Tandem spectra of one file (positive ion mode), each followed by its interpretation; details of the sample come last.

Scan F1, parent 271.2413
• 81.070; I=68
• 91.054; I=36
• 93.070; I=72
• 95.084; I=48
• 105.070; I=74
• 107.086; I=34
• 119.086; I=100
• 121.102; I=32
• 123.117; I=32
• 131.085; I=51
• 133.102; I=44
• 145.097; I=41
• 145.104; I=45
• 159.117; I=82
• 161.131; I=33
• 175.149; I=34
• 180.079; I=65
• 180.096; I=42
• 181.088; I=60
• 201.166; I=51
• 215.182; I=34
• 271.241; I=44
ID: The ion is C20H31+. This scan alone may not settle the call. RT = 10.8 min

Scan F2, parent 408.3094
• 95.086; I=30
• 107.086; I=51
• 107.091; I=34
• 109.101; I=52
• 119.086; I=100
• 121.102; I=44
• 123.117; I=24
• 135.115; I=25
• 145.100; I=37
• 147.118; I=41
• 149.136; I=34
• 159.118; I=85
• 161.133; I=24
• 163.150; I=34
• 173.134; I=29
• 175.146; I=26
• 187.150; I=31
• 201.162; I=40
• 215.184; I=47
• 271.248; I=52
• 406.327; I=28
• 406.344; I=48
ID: Tentative composition C24H42NO4+. This ion alone may not settle the call. RT = 10.9 min

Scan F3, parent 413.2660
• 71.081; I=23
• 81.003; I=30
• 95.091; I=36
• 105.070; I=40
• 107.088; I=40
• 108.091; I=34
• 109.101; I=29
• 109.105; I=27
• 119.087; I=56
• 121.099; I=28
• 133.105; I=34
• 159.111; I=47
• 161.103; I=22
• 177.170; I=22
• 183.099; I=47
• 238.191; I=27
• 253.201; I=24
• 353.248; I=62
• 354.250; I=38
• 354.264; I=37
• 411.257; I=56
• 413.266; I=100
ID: Tentative composition C24H38NaO4+. This scan alone may not settle the call. RT = 10.9 min

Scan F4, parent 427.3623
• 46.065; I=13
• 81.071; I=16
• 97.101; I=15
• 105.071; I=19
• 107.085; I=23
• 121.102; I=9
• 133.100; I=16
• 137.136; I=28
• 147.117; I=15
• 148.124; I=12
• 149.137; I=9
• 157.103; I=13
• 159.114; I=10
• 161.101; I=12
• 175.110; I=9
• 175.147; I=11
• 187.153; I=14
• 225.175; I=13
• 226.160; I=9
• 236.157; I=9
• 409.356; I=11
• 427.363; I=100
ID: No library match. No confident formula. Small ions: 147.117 C11H15+, 121.102 C9H13+, 107.085 C8H11+, 97.101 C7H13+, 46.065 C2H8N+. RT = 11.3 min

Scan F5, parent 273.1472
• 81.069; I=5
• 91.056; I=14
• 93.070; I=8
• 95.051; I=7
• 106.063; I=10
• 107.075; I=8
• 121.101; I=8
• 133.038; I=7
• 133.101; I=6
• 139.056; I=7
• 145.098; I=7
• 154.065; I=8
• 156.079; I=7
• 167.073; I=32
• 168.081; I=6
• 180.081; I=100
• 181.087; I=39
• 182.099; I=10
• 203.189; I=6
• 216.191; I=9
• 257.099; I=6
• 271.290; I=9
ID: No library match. No confident formula. Small ions: 133.101 C10H13+, 121.101 C9H13+, 93.070 C7H9+. RT = 11.6 min

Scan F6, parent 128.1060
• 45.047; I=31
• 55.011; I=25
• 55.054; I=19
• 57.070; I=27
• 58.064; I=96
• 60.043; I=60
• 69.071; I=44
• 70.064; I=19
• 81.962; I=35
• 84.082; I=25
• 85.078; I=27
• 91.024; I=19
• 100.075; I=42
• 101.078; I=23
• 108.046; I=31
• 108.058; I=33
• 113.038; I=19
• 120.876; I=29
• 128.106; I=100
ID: The ion is C7H14NO+. This scan alone may not settle the call. RT = 11.8 min

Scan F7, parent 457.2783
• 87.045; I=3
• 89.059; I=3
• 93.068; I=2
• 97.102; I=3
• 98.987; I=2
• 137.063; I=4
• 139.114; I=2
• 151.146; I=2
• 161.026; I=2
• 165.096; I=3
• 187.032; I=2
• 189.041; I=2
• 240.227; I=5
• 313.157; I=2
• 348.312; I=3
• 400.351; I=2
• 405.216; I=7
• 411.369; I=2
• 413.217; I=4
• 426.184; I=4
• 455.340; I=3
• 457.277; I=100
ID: Tentative composition C22H42NaO8+. This ion alone may not settle the call. RT = 12.1 min

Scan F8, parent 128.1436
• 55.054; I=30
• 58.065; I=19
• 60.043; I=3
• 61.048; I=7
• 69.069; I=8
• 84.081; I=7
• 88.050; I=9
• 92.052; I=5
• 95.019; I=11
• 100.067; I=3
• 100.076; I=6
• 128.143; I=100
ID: C8H18N+; most likely C8H17N as [M+H]+. No structure assigned. (p = 0.77). RT = 12.6 min.
Peak formulas, by exact mass: 55.054 = C4H7+; 58.065 = C3H8N+; 69.069 = C5H9+; 84.081 = C5H10N+; 128.143 = C8H18N+ (precursor)

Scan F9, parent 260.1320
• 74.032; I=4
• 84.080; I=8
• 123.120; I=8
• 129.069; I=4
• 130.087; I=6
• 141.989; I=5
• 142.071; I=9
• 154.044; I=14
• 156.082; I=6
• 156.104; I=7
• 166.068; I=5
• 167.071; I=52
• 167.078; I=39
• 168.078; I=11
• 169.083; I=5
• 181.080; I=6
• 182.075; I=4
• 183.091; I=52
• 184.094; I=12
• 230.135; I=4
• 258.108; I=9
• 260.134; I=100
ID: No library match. No confident formula. Small ions: 130.087 C6H12NO2+. RT = 12.8 min

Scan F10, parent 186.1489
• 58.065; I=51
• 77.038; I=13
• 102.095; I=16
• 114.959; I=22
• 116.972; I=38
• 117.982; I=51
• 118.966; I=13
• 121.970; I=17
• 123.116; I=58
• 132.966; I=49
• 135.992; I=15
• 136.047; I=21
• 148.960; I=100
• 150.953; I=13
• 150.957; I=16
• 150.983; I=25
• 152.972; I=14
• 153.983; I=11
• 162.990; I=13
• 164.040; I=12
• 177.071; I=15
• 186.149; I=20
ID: Tentative composition C10H20NO2+. Much of the strong signal is not assigned to this ion. RT = 15.7 min

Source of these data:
Organism: Dictyotales
MS platform: UHPLC-ESI-MS qTof
Study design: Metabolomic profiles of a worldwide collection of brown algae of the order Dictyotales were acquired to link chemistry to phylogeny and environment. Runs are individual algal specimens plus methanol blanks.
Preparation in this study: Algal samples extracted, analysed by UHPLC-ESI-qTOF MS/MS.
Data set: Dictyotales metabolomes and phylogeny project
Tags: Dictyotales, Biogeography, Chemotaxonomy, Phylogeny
